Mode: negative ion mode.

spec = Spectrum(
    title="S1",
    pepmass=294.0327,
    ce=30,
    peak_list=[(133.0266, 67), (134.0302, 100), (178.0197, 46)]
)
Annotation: Composition C13H9O8-; not identified further. The selected precursor is its M+1 isotope peak.

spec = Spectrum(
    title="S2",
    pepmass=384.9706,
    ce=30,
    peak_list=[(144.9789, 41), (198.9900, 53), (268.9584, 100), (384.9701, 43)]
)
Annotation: Likely inorganic or metal-containing ion.

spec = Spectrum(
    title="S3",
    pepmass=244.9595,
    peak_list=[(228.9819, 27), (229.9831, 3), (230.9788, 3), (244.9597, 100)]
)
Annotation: Likely inorganic or metal-containing ion. This scan alone may not settle the call.

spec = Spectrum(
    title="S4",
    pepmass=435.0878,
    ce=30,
    peak_list=[(96.8570, 59), (96.8637, 36), (134.0346, 37), (193.0476, 100), (367.1011, 52, "C17H19O9- loss of CHNaO2"), (389.0824, 43, "C17H18NaO9- loss of CH2O2")]
)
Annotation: Tentative composition C18H20NaO11-. This ion alone may not settle the call.

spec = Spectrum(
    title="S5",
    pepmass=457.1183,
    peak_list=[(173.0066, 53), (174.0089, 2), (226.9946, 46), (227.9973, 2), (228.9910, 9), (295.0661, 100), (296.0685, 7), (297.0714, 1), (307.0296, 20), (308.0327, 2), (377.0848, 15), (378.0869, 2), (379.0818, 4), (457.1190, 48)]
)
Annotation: Mass differences fit C6H10O5 to 295.0661. Candidate ion formulas, none certain: C21H21N4O6S- (score 0.09, explains 100%).

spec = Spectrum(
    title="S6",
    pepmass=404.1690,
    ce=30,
    peak_list=[(96.8604, 39), (312.1587, 100, "C19H22NO3- loss of C2H4O4")]
)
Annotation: Composition C21H26NO7-; not identified further. This scan alone may not settle the call.

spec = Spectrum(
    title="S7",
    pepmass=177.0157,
    peak_list=[(143.0321, 5), (147.0267, 2), (149.0212, 30, "C6H4F3O- loss of CO"), (150.0244, 2), (177.0158, 100, "C7H4F3O2- (precursor)")]
)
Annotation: C7H4F3O2-; most likely C7H5F3O2 as [M-H]-. No structure assigned.

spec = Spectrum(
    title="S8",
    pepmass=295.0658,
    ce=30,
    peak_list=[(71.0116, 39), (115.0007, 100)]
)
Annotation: Tentative composition C10H15O10-. This scan alone may not settle the call. Some main peaks are unassigned, so the spectrum may be mixed.

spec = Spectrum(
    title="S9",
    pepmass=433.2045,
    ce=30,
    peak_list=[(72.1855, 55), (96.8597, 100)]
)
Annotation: Composition C20H33O10-; not identified further. This scan alone may not settle the call. Some main peaks are unassigned, so the spectrum may be mixed.

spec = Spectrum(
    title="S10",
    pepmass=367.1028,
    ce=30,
    peak_list=[(134.0341, 63), (193.0479, 100, "C10H9O4- loss of C7H10O5")]
)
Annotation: [M-H]- of C17H20O9; probably 3-O-Feruloylquinic acid, COc1cc(C=CC(=O)OC2CC(O)(C(=O)O)CC(O)C2O)ccc1O or a near isomer. Likely class: Cinnamic acids and derivatives.
Candidates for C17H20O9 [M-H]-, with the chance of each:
3-O-Feruloylquinic acid, COc1cc(C=CC(=O)OC2CC(O)(C(=O)O)CC(O)C2O)ccc1O 18%
COc1ccc(C=CC(=O)OC2CC(O)(C(=O)O)CC(O)C2O)cc1O 4%
COc1cc(C=CC(=O)OC2CC(O)(OC=O)CC(O)C2O)ccc1O 4%
not listed 74%

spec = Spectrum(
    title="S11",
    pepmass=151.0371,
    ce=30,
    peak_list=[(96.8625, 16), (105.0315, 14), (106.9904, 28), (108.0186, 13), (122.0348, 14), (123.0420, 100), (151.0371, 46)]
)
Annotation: Mass differences fit CO to 123.0420, CH2O2 to 105.0315. Fragments with one fitting formula: 108.0186 C4H2N3O-.

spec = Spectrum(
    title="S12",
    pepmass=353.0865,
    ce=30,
    peak_list=[(96.8603, 10), (135.0424, 46), (179.0323, 57, "C9H7O4- caffeate"), (191.0535, 100, "C7H11O6- quinate"), (353.0839, 27, "C16H17O9- (precursor)")]
)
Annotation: [M-H]- of C16H18O9, probably Chlorogenic Acid, O=C(C=Cc1ccc(O)c(O)c1)OC1CC(O)(C(=O)O)CC(O)C1O. Likely class: Cinnamic acids and derivatives.
Candidates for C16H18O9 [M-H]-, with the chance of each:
Chlorogenic Acid, O=C(C=Cc1ccc(O)c(O)c1)OC1CC(O)(C(=O)O)CC(O)C1O 85%
Cryptochlorogenic acid, O=C(C=Cc1ccc(O)c(O)c1)OC1C(O)CC(O)(C(=O)O)CC1O 4%
not listed 11%

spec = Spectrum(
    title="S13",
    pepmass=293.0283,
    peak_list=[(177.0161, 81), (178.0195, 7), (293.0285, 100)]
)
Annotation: Composition C13H9O8-; not identified further. This scan alone may not settle the call.

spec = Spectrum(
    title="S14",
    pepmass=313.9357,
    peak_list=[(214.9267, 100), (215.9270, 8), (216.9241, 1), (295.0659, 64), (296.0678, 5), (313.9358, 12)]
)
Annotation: Likely inorganic or metal-containing ion. This scan alone may not settle the call.

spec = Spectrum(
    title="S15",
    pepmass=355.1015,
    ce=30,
    peak_list=[(96.8597, 18), (134.0348, 18, "C8H6O2-•"), (160.0127, 19), (175.0369, 79), (178.0250, 25, "C9H6O4-•"), (193.0479, 100, "C10H9O4- loss of C6H10O5")]
)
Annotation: [M-H]- of C16H20O9; probably Feruloyl Hexoside, COc1cc(C=CC(=O)OC2OC(CO)C(O)C(O)C2O)ccc1O or a near isomer.
Candidates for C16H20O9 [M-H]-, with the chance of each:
Feruloyl Hexoside, COc1cc(C=CC(=O)OC2OC(CO)C(O)C(O)C2O)ccc1O 38%
not listed 62%

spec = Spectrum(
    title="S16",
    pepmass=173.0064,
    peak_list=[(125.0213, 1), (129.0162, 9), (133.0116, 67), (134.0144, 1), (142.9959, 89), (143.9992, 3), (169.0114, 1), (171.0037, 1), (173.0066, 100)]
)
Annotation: Mass differences fit CH2O to 142.9959, CO2 to 129.0162.

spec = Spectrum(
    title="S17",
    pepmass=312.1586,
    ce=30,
    peak_list=[(147.0421, 32), (176.0686, 19, "C10H10NO2- loss of C9H12O"), (191.0936, 40, "C11H13NO2-•"), (206.1156, 26, "C12H16NO2- loss of C7H6O"), (225.0525, 18, "C14H9O3- loss of C5H13N"), (239.0693, 26, "C15H11O3- loss of C4H11N"), (297.1343, 61, "C18H19NO3-•"), (312.1586, 100, "C19H22NO3- (precursor)")]
)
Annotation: C19H22NO3-; most likely C19H23NO3 as [M-H]-. No structure assigned.
Candidates, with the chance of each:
Oblongine, COc1ccc2c(c1O)C(Cc1ccc(O)cc1)[N+](C)(C)CC2 as [M-H]- 13%
Armepavine, COc1cc2c(cc1OC)C(Cc1ccc(O)cc1)N(C)CC2 as [M-H]- 5%
not listed 82%

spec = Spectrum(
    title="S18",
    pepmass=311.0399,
    peak_list=[(195.0270, 11, "C9H7O5- loss of C4H4O4"), (196.0314, 1), (311.0399, 100, "C13H11O9- (precursor)")]
)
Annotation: Tentative composition C13H11O9-.

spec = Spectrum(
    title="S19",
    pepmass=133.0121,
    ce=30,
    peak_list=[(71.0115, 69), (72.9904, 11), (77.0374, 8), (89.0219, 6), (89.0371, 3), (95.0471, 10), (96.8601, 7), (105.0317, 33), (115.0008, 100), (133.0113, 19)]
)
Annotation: Mass differences fit H2O to 115.0008, C2H4O2 to 72.9904.

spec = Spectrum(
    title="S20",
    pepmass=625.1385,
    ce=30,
    peak_list=[(299.0180, 100), (301.0341, 70, "C15H9O7-")]
)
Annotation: C27H29O17-; most likely C27H30O17 as [M-H]-. No structure assigned.
Candidates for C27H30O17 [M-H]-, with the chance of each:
q-Gal-glu, O=c1c(OC2OC(CO)C(O)C(O)C2O)c(-c2ccc(O)c(O)c2)oc2cc(OC3OC(CO)C(O)C(O)C3O)cc(O)c12 18%
O=c1c(OC2OC(CO)C(O)C(O)C2O)c(-c2ccc(O)c(O)c2)oc2cc(O)cc(OC3OC(CO)C(O)C(O)C3O)c12 4%
not listed 78%

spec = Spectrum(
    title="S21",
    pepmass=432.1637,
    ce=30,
    peak_list=[(162.0527, 100), (270.1124, 58, "C16H16NO3- loss of C6H10O5")]
)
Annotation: C22H26NO8-; most likely C22H27NO8 as [M-H]-. No structure assigned. Likely class: Isoquinolines and derivatives.
Candidates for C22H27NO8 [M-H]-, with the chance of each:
OCC1OC(Oc2ccc(CC3NCCc4cc(O)c(O)cc43)cc2)C(O)C(O)C1O 13%
OCC1OC(Oc2c(O)ccc3c2C(Cc2ccc(O)cc2)NCC3)C(O)C(O)C1O 12%
not listed 75%

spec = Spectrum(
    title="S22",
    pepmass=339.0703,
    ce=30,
    peak_list=[(96.8564, 8), (96.8631, 11), (177.0163, 100, "C9H5O4- loss of C6H10O5"), (339.0689, 30, "C15H15O9- (precursor)")]
)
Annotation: Tentative composition C15H15O9-.
Candidates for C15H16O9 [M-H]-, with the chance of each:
Esculin, O=c1ccc2cc(OC3OC(CO)C(O)C(O)C3O)c(O)cc2o1 18%
Daphnin, O=c1ccc2ccc(OC3OC(CO)C(O)C(O)C3O)c(O)c2o1 3%
not listed 79%
